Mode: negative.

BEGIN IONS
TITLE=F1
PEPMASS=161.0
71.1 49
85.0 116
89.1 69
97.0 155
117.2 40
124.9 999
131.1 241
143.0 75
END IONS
Ion formula probably C6H3Cl2O-. May be an in-source fragment. Elutes at 2446 s. CE 35.

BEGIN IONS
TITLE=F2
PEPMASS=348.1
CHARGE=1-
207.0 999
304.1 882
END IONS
Tentatively Ampicillin, CC1(C)SC2C(NC(=O)C(N)c3ccccc3)C(=O)N2C1C(=O)O or a related isomer (C16H19N3O4S, [M-H]-). A better scan would help confirm this. Elutes at 2447 s. CE 35.
Ranked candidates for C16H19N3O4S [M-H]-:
Ampicillin, CC1(C)SC2C(NC(=O)C(N)c3ccccc3)C(=O)N2C1C(=O)O (68%)
Penicillin T, CC1(C)SC2C(NC(=O)Cc3ccc(N)cc3)C(=O)N2C1C(=O)O (3%)
other (29%)

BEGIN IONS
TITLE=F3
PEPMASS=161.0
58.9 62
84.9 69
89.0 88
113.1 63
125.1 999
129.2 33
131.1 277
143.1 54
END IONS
Ion formula probably C6H3Cl2O-. May be an in-source fragment. Elutes at 2448 s. CE 35.

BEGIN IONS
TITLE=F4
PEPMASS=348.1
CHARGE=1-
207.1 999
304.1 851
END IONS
Tentatively Ampicillin, CC1(C)SC2C(NC(=O)C(N)c3ccccc3)C(=O)N2C1C(=O)O or a related isomer (C16H19N3O4S, [M-H]-). A better scan would help confirm this. Elutes at 2449 s. CE 35.
Ranked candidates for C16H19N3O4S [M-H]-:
Ampicillin, CC1(C)SC2C(NC(=O)C(N)c3ccccc3)C(=O)N2C1C(=O)O (68%)
Penicillin T, CC1(C)SC2C(NC(=O)Cc3ccc(N)cc3)C(=O)N2C1C(=O)O (3%)
other (29%)

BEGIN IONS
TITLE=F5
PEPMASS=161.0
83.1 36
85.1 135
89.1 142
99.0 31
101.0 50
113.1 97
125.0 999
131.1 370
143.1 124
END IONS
Ion formula probably C6H3Cl2O-. May be an in-source fragment. Elutes at 2450 s. CE 35.

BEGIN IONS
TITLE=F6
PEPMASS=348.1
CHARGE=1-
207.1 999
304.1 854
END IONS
Tentatively Ampicillin, CC1(C)SC2C(NC(=O)C(N)c3ccccc3)C(=O)N2C1C(=O)O or a related isomer (C16H19N3O4S, [M-H]-). A better scan would help confirm this. Elutes at 2451 s. CE 35.
Ranked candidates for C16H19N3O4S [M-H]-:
Ampicillin, CC1(C)SC2C(NC(=O)C(N)c3ccccc3)C(=O)N2C1C(=O)O (68%)
Penicillin T, CC1(C)SC2C(NC(=O)Cc3ccc(N)cc3)C(=O)N2C1C(=O)O (3%)
other (29%)

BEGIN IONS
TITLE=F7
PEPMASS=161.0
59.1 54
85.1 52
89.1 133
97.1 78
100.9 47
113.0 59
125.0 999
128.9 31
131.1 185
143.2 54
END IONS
Ion formula probably C6H3Cl2O-. A better scan would help confirm this. Elutes at 2452 s. CE 35.

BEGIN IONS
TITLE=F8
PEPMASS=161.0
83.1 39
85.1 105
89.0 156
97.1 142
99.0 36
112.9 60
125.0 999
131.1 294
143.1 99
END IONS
Ion formula probably C6H3Cl2O-. A better scan would help confirm this. Elutes at 2453 s. CE 35.

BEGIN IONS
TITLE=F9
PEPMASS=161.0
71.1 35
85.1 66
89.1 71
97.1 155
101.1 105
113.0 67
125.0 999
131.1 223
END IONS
Ion formula probably C6H3Cl2O-. A better scan would help confirm this. Elutes at 2455 s. CE 35.

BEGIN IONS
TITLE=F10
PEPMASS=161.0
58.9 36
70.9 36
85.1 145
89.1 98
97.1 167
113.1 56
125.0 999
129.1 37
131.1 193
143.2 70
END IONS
Ion formula probably C6H3Cl2O-. Elutes at 2457 s. CE 35.
Ranked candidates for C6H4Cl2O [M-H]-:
3,4-Dichlorophenol, Oc1ccc(Cl)c(Cl)c1 (30%)
other (70%)

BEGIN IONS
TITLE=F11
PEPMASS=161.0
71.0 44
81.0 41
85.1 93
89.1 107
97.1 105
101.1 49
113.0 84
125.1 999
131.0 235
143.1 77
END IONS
Ion formula probably C6H3Cl2O-. A better scan would help confirm this. Elutes at 2458 s. CE 35.

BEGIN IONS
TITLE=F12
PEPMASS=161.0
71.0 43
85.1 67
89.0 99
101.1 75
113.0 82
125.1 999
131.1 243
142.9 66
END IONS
Ion formula probably C6H3Cl2O-. May be an in-source fragment. Elutes at 2460 s. CE 35.

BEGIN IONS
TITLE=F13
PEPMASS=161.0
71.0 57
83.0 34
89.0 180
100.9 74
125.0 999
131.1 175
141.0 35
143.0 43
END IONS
Ion formula probably C6H3Cl2O-. May be an in-source fragment. Elutes at 2462 s. CE 35.

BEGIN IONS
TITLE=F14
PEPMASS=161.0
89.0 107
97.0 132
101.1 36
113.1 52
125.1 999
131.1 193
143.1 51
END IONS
Ion formula probably C6H3Cl2O-. May be an in-source fragment. Elutes at 2463 s. CE 35.

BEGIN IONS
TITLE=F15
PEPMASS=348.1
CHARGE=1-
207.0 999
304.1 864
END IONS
Ion formula probably C16H18N3O4S-. A better scan would help confirm this. Elutes at 2465 s. CE 35.

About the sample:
Listed for the study as a whole: Jatropha curcas, blank sample
MS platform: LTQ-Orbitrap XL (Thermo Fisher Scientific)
Sample: tissue: fruit; organism: Jatropha curcas; isolate: KDRI2022_SE15_JC0004; dev stage: stage 4
Study: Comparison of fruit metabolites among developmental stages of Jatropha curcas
